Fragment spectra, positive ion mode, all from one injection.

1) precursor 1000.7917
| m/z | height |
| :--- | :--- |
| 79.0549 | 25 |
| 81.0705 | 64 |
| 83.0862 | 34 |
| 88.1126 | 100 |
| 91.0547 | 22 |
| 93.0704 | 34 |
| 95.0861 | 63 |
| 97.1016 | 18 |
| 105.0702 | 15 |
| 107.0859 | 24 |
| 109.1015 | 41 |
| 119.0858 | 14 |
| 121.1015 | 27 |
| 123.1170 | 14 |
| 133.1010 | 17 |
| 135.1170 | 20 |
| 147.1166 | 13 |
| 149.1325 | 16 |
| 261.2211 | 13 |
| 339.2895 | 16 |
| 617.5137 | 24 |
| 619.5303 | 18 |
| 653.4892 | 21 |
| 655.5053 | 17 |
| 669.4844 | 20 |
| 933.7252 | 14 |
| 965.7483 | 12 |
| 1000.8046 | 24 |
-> By mass alone: 109.1015 C8H13+, 95.0861 C7H11+, 93.0704 C7H9+, 88.1126 C5H14N+, 81.0705 C6H9+. No confident formula. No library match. Retention time: 11.0 min.

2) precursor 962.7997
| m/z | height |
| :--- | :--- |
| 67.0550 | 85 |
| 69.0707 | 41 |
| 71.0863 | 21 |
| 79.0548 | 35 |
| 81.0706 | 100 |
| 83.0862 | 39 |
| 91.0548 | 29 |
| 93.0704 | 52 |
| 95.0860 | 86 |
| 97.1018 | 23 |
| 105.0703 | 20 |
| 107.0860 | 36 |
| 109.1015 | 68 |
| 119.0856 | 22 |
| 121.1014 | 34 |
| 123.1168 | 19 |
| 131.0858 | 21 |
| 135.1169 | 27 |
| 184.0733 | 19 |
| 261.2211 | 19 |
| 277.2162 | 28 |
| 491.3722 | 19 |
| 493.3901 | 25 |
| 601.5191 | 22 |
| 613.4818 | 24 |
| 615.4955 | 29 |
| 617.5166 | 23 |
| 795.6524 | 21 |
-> By mass alone: 109.1015 C8H13+, 95.0860 C7H11+, 93.0704 C7H9+, 81.0706 C6H9+, 67.0550 C5H7+. No confident formula. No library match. Retention time: 11.0 min.

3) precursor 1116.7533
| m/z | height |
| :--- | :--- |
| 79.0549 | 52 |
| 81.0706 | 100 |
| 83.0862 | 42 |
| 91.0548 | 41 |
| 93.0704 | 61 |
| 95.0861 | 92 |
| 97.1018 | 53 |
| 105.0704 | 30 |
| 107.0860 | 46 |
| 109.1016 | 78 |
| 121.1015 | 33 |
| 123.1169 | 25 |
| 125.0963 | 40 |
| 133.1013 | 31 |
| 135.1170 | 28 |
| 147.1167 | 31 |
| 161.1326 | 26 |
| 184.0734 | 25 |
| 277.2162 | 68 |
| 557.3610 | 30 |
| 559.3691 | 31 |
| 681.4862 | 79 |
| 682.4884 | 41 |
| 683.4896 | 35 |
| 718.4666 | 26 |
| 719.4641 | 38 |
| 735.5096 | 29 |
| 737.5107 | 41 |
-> By mass alone: 109.1016 C8H13+, 97.1018 C7H13+, 95.0861 C7H11+, 93.0704 C7H9+, 81.0706 C6H9+. No confident formula. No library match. Retention time: 11.0 min.

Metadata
Organism: Homo sapiens
Study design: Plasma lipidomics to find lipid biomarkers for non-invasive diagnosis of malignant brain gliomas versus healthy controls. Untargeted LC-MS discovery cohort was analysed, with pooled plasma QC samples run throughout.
Extract: chloroform/methanol (2:1)
Material: plasma
Title: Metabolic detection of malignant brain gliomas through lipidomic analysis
